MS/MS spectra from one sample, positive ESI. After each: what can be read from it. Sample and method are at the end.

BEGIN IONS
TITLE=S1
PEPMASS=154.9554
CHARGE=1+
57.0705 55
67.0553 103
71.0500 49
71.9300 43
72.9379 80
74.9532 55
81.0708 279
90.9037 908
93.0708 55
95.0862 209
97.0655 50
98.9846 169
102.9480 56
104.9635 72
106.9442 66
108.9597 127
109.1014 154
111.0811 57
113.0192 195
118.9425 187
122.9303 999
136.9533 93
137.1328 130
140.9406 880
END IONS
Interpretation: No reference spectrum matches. No formula scored well. Precursor loses CH4O to 122.9303. Retention time: 3.8 min. CE 30.

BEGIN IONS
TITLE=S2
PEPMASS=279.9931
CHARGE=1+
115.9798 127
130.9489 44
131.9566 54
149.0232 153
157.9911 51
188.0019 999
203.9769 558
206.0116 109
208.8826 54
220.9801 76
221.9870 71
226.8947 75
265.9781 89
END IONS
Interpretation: Likely inorganic or metal-containing ion. (p = 0.65). Retention time: 3.1 min. CE 30.

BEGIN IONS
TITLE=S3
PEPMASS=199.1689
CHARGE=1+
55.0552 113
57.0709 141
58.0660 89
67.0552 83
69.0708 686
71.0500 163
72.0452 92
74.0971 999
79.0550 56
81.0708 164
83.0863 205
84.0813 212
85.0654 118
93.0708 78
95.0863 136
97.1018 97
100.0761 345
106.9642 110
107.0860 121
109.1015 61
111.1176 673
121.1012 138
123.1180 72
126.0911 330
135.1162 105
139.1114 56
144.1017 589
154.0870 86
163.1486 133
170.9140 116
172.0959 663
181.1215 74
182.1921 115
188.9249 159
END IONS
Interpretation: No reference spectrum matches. No formula scored well. Precursor loses 2 H2O to 163.1486. Low-mass fragments fit 111.1176 C8H15+, 109.1015 C8H13+, 97.1018 C7H13+, 95.0863 C7H11+, 85.0654 C5H9O+, 83.0863 C6H11+, 71.0500 C4H7O+. Retention time: 3.2 min. CE 30.

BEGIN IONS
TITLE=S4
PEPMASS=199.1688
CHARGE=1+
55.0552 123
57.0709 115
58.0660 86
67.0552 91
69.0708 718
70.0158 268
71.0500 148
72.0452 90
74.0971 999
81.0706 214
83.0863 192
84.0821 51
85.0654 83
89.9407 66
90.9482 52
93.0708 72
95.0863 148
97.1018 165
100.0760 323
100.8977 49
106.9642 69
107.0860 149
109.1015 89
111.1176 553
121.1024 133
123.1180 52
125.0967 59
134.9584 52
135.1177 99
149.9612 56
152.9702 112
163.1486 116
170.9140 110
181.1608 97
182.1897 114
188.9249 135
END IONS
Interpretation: C12H23O2+; most likely C12H22O2 as [M+H]+. No structure assigned. (p = 0.94). Retention time: 3.8 min. CE 30.
Peak formulas, by exact mass: m/z 55.0552 C4H7+ loss of C8H16O2; m/z 57.0709 C4H9+ loss of C8H14O2; m/z 67.0552 C5H7+ loss of C7H16O2; m/z 69.0708 C5H9+ loss of C7H14O2; m/z 71.0500 C4H7O+ loss of C8H16O; m/z 81.0706 C6H9+ loss of C6H14O2; m/z 83.0863 C6H11+ loss of C6H12O2; m/z 85.0654 C5H9O+ loss of C7H14O; m/z 93.0708 C7H9+ loss of C5H14O2; m/z 95.0863 C7H11+ loss of C5H12O2; m/z 97.1018 C7H13+ loss of C5H10O2; m/z 107.0860 C8H11+ loss of C4H12O2; m/z 109.1015 C8H13+ loss of C4H10O2; m/z 111.1176 C8H15+ loss of C4H8O2; m/z 121.1024 C9H13+ loss of C3H10O2; m/z 123.1180 C9H15+ loss of C3H8O2; m/z 125.0967 C8H13O+ loss of C4H10O; m/z 135.1177 C10H15+ loss of C2H8O2; m/z 163.1486 C12H19+ loss of 2 H2O

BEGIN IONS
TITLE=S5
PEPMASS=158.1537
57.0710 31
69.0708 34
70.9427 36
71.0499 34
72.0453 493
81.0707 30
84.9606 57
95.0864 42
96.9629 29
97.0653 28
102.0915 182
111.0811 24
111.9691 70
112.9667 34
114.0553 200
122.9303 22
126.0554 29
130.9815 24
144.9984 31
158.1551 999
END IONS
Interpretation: C9H20NO+; most likely C9H19NO as [M+H]+. No structure assigned. (p = 0.87). Retention time: 3.5 min. CE 30.
Peak formulas, by exact mass: m/z 57.0710 C4H9+ loss of C5H11NO; m/z 69.0708 C5H9+ loss of C4H11NO; m/z 71.0499 C4H7O+ loss of C5H13N; m/z 72.0453 C3H6NO+ loss of C6H14; m/z 81.0707 C6H9+ loss of C3H11NO; m/z 95.0864 C7H11+ loss of C2H9NO; m/z 102.0915 C5H12NO+ loss of C4H8; m/z 158.1551 precursor

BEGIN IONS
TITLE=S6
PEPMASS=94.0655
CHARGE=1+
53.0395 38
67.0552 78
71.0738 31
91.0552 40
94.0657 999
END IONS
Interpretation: Ion formula probably C6H8N+. (p = 0.68). Retention time: 3.6 min. CE 30.
Peak formulas, by exact mass: m/z 53.0395 C4H5+ loss of C2H3N; m/z 67.0552 C5H7+ loss of HCN; m/z 94.0657 precursor

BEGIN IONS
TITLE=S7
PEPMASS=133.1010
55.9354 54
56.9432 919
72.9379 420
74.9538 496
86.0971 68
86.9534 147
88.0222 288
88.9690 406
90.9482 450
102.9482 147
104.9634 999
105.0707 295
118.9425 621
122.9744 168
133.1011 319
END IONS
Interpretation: Likely inorganic or metal-containing ion. (p = 0.80). Retention time: 3.4 min. CE 30.

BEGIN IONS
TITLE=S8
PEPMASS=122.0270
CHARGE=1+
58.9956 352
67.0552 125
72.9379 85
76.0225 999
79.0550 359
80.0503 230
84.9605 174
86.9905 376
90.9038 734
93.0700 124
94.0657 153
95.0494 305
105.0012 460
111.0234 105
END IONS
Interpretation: Tentatively Cysteine, NC(CS)C(=O)O (C3H7NO2S, [M+H]+). Retention time: 3.1 min. CE 30.

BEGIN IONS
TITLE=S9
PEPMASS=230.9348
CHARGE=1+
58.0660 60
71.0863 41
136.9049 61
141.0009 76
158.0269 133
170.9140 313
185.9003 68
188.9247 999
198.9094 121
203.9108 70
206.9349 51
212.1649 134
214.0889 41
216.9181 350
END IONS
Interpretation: Likely inorganic or metal-containing ion. (p = 0.80). Retention time: 3.2 min. CE 30.

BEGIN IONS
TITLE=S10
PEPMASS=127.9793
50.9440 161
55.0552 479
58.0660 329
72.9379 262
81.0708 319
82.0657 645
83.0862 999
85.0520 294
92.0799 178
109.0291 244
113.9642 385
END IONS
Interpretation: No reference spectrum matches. No formula scored well. Retention time: 3.6 min. CE 30.

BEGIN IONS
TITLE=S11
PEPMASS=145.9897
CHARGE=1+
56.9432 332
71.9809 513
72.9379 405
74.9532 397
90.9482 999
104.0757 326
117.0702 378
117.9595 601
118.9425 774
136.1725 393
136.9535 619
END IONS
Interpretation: Likely inorganic or metal-containing ion. (p = 0.80). Retention time: 3.5 min. CE 30.

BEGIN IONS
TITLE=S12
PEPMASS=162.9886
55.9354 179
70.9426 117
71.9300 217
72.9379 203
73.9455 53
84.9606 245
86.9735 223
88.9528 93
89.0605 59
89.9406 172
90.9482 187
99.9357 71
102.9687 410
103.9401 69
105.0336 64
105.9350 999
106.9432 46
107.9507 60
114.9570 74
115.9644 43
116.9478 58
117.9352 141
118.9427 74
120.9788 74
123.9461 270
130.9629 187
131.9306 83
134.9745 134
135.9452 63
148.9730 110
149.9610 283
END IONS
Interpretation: Likely inorganic or metal-containing ion. (p = 0.80). Retention time: 3.7 min. CE 30.

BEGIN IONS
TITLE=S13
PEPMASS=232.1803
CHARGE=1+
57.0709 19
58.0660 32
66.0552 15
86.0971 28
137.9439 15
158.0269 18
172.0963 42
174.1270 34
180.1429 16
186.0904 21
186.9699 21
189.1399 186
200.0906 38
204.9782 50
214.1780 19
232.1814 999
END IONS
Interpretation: Ion formula probably C14H22N3+. This spectrum alone may not be enough to confirm it. (p = 0.67). Retention time: 3.3 min. CE 30.
Peak formulas, by exact mass: m/z 57.0709 C4H9+ loss of C10H13N3; m/z 58.0660 C3H8N+ loss of C11H14N2; m/z 86.0971 C5H12N+ loss of C9H10N2; m/z 189.1399 C12H17N2+ loss of C2H5N; m/z 232.1814 precursor

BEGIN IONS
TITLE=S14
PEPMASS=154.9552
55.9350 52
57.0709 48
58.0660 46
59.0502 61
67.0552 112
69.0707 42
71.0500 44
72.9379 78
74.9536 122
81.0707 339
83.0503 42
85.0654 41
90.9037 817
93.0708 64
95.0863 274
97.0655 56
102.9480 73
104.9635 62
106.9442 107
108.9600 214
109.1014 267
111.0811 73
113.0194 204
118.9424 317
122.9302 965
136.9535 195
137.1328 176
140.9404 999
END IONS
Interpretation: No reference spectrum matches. No formula scored well. Precursor loses CH4O to 122.9302. Retention time: 3.4 min. CE 30.

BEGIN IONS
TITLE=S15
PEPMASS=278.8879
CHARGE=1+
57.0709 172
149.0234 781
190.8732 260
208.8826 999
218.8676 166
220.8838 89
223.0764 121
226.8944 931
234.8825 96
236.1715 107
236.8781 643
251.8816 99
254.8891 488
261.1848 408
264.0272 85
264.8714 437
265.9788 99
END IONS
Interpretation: Likely inorganic or metal-containing ion. (p = 0.80). Retention time: 3.2 min. CE 30.

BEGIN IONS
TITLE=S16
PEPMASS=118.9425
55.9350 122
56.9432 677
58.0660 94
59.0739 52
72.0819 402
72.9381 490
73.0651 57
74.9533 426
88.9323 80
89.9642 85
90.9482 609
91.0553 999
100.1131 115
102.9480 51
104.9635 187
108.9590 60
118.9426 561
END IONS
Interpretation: Probably not a sample metabolite as such: iron adduct ion, FeCH3O3+. (p = 0.97). Retention time: 3.3 min. CE 30.

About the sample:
Organism: Homo sapiens
Mass spectrometer: Agilent 6545 QTOF
Strain: MDA-MB-231
Material: breast cancer cells
Extract: 80% methanol
Genotype: control (empty vector)
Run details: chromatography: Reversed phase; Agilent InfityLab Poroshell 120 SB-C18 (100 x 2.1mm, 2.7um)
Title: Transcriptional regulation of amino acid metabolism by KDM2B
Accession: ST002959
